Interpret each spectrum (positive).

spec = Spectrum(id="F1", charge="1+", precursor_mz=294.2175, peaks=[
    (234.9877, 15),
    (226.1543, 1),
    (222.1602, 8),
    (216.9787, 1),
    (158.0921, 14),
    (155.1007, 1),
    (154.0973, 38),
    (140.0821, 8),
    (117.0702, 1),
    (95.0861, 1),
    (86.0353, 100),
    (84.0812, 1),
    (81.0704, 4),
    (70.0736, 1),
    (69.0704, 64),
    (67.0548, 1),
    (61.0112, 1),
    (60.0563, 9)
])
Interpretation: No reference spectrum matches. No confident formula. By mass alone: 158.0921 C6H12N3O2+, 154.0973 C7H12N3O+, 140.0821 C6H10N3O+, 69.0704 C5H9+. It comes off at 194 s.

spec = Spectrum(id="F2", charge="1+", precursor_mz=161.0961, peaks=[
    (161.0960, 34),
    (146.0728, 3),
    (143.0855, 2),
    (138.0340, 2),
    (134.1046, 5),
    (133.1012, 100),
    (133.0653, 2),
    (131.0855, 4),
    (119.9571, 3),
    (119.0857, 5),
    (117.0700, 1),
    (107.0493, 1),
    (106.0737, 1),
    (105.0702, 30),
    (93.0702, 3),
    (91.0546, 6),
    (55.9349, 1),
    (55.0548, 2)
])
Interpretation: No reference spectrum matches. No confident formula. By mass alone: 133.1012 C10H13+, 105.0702 C8H9+, 91.0546 C7H7+. It comes off at 203 s.

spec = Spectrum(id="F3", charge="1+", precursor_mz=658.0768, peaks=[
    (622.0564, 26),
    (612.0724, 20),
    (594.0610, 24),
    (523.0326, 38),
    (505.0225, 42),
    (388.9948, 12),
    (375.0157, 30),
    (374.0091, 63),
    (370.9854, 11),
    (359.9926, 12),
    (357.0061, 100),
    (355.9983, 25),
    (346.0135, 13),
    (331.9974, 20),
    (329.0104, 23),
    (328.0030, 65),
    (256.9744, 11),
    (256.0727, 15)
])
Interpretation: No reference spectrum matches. No confident formula. It comes off at 205 s.

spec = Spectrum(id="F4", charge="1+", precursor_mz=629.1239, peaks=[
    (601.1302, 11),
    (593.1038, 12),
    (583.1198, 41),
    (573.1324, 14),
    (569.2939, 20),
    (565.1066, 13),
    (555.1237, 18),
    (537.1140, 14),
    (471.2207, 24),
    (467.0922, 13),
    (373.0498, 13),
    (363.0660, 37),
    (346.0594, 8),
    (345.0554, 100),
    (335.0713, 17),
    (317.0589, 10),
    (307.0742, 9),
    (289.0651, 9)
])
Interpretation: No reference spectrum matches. No confident formula. It comes off at 206 s.

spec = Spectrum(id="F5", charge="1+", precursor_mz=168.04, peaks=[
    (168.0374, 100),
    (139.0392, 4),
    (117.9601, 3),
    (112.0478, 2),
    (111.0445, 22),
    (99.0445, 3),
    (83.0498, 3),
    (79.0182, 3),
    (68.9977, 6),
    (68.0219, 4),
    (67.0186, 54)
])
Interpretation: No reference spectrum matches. No confident formula. By mass alone: 139.0392 C7H7O3+, 99.0445 C5H7O2+, 67.0186 C4H3O+. It comes off at 206 s.

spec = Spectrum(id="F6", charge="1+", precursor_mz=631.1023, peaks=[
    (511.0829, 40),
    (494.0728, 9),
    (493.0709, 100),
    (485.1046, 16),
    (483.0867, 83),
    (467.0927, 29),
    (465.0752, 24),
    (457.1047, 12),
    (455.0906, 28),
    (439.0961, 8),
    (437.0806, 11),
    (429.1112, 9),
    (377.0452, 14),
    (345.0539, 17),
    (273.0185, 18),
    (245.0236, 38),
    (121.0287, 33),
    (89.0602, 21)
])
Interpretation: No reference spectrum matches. No confident formula. By mass alone: 89.0602 C4H9O2+. It comes off at 207 s.

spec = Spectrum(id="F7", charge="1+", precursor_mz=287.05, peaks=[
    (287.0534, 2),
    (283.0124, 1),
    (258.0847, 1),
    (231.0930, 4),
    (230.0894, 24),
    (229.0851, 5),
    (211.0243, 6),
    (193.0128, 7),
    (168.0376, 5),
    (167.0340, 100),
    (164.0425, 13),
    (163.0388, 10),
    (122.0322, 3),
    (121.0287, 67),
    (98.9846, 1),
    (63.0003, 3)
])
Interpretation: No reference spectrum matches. No confident formula. It comes off at 207 s.

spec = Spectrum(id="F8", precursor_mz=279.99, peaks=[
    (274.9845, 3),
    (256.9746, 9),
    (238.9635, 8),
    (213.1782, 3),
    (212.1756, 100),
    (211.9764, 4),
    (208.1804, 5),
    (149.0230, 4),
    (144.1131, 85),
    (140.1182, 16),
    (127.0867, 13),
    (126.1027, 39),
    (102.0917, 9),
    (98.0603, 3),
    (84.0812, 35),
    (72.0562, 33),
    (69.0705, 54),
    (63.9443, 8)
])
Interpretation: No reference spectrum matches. No confident formula. By mass alone: 69.0705 C5H9+. It comes off at 208 s.

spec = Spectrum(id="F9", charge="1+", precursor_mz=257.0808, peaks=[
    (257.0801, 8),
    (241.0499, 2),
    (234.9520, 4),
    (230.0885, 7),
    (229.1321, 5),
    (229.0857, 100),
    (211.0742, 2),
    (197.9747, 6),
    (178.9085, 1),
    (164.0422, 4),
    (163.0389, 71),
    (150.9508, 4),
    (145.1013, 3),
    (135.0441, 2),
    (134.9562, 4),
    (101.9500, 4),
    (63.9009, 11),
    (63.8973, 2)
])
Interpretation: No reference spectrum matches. No confident formula. It comes off at 208 s.

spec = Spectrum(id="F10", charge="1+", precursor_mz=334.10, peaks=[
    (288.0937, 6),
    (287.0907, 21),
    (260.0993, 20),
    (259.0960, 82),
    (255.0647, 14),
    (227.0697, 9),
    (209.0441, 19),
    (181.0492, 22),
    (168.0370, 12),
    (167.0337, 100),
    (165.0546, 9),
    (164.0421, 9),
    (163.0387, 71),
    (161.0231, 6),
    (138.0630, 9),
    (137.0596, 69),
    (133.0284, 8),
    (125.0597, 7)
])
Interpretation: C17H17O7+; most likely C17H16O7 as [M+H]+. No structure assigned. Likely class: Flavonoids. What was isolated is the M+1 isotope of that ion. Confidence 0.89. It comes off at 212 s.

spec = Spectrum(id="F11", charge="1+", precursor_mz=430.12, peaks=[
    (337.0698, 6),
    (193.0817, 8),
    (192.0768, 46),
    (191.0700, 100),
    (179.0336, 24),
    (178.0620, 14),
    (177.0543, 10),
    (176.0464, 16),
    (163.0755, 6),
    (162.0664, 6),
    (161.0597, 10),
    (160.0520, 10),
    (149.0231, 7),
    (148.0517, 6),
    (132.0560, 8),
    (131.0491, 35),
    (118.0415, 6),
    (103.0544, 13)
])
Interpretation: C22H21O9+; most likely C22H20O9 as [M+H]+. No structure assigned. What was isolated is the M+1 isotope of that ion. Confidence 0.74. It comes off at 216 s.

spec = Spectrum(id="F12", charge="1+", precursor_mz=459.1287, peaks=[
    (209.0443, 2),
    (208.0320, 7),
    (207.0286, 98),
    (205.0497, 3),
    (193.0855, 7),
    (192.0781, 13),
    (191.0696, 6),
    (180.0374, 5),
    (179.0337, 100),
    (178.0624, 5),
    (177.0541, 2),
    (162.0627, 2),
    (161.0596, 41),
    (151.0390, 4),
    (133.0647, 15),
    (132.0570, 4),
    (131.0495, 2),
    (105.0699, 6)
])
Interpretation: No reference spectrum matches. No confident formula. By mass alone: 105.0699 C8H9+. It comes off at 217 s.

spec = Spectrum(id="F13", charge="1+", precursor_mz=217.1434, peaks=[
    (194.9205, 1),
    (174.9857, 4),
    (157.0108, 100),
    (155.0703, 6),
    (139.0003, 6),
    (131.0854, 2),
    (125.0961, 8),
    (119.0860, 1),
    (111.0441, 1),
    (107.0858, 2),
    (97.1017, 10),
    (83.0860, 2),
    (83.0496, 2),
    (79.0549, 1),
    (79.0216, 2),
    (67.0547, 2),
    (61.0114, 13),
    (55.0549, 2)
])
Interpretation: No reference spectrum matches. No confident formula. By mass alone: 125.0961 C8H13O+, 97.1017 C7H13+. It comes off at 226 s.

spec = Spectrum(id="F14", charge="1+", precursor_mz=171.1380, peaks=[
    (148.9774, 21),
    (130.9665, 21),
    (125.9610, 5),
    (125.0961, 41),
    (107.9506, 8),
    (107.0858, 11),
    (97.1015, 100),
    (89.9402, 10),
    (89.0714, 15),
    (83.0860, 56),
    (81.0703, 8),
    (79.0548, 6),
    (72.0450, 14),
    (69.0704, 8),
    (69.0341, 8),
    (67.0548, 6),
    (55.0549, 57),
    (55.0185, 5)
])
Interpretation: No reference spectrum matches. No confident formula. By mass alone: 125.0961 C8H13O+, 97.1015 C7H13+, 83.0860 C6H11+, 81.0703 C6H9+, 69.0704 C5H9+, 69.0341 C4H5O+, 67.0548 C5H7+, 55.0549 C4H7+, 55.0185 C3H3O+. It comes off at 227 s.

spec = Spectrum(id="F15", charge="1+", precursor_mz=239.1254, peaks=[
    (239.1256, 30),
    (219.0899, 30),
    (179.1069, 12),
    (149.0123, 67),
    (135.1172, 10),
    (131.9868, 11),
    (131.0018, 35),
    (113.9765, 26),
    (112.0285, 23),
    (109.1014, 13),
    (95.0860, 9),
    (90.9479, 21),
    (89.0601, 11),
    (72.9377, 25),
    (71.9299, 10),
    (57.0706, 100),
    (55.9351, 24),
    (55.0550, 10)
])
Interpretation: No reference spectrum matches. No confident formula. By mass alone: 109.1014 C8H13+, 95.0860 C7H11+, 89.0601 C4H9O2+, 57.0706 C4H9+. It comes off at 227 s.

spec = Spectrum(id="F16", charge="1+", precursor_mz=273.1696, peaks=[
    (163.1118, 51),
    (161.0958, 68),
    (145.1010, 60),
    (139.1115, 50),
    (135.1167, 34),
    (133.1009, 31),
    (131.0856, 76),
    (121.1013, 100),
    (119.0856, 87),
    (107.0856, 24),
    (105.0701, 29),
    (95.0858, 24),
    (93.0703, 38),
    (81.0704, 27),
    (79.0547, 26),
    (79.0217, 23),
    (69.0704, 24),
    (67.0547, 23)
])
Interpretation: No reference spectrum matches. No confident formula. By mass alone: 135.1167 C10H15+, 107.0856 C8H11+, 95.0858 C7H11+, 93.0703 C7H9+, 81.0704 C6H9+, 79.0547 C6H7+, 69.0704 C5H9+, 67.0547 C5H7+. It comes off at 229 s.

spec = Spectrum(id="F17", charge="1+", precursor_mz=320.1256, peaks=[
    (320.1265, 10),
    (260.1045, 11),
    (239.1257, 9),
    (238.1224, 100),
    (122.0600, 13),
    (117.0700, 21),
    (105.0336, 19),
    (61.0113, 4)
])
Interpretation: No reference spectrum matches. No confident formula. By mass alone: 122.0600 C7H8NO+, 117.0700 C9H9+. It comes off at 239 s.

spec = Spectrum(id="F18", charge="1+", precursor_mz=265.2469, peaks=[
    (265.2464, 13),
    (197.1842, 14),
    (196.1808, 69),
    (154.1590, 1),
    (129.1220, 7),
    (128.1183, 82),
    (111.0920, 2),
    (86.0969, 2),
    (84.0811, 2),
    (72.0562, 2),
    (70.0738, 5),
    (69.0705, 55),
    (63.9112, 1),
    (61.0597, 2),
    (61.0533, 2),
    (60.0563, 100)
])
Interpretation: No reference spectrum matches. No confident formula. It comes off at 243 s.

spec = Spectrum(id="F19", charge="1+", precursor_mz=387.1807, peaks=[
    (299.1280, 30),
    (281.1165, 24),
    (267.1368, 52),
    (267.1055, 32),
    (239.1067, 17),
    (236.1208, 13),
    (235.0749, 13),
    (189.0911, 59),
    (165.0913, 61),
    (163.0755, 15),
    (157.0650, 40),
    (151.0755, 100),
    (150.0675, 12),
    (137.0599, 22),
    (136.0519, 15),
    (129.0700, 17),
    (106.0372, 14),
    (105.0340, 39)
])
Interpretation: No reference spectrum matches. No confident formula. By mass alone: 129.0700 C10H9+. It comes off at 245 s.

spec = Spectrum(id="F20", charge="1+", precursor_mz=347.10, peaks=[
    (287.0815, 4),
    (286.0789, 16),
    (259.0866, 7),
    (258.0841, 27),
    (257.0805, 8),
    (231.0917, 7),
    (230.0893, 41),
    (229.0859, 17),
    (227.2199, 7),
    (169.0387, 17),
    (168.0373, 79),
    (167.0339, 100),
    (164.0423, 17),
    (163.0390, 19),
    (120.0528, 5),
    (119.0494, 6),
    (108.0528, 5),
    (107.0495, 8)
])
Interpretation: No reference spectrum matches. No confident formula. By mass alone: 107.0495 C7H7O+. It comes off at 251 s.

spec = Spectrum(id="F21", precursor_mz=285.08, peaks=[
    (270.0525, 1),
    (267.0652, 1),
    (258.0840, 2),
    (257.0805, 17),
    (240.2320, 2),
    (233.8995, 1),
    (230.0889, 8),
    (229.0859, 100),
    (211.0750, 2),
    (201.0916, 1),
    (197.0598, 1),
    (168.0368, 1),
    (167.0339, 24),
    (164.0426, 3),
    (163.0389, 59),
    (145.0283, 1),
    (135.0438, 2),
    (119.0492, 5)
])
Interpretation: Probably not a sample metabolite as such: calcium adduct ion, CaC15H17O3+. Confidence 0.52. It comes off at 255 s.

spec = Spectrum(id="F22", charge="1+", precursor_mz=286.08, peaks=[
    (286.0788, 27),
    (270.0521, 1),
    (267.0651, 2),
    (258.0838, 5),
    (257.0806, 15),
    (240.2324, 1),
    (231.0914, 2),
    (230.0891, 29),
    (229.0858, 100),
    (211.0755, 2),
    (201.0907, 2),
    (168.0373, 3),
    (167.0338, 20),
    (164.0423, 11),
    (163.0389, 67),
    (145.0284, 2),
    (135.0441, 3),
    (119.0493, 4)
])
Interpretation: [M+H]+ of C16H12O5; a weak lead is Prunetin, COc1cc(O)c2c(=O)c(-c3ccc(O)cc3)coc2c1 or something close to it. What was isolated is the M+1 isotope of that ion. Confidence 0.52. It comes off at 256 s.

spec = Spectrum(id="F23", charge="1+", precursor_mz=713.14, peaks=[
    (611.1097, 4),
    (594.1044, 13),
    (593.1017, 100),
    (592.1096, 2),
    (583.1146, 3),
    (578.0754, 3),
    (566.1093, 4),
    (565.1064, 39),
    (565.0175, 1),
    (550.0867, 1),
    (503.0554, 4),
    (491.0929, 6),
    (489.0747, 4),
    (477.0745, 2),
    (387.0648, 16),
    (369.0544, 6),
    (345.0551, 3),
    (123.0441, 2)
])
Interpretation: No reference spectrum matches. No confident formula. It comes off at 257 s.

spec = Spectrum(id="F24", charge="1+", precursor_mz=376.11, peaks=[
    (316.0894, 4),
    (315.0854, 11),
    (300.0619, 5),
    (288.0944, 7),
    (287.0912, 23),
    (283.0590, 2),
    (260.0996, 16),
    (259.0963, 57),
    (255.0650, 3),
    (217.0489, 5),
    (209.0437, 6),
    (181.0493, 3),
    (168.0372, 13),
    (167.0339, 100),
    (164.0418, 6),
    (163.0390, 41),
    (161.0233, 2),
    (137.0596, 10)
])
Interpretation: [M+H]+ of C19H18O8; a weak lead is COc1cc(O)c2c(c1)OC(c1ccc(O)c(OC)c1)C(OC(C)=O)C2=O or something close to it. What was isolated is the M+1 isotope of that ion. Confidence 0.51. It comes off at 261 s.

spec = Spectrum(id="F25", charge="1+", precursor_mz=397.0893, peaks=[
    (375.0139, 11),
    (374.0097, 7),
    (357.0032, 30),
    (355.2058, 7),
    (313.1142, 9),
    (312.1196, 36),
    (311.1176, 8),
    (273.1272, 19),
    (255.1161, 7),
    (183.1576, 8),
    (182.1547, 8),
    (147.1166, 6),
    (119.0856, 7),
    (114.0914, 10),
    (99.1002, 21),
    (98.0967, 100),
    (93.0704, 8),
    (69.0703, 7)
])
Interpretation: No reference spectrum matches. No confident formula. By mass alone: 147.1166 C11H15+, 119.0856 C9H11+, 114.0914 C6H12NO+, 98.0967 C6H12N+, 93.0704 C7H9+, 69.0703 C5H9+. It comes off at 262 s.

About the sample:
Species: Euphorbiaceae
Instrument: Q-Exactive Plus
Preparation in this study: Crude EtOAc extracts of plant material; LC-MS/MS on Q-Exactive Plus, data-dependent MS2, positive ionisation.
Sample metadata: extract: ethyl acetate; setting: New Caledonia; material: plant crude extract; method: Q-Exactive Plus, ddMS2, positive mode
Dataset: New Caledonian Euphorbiaceae part2
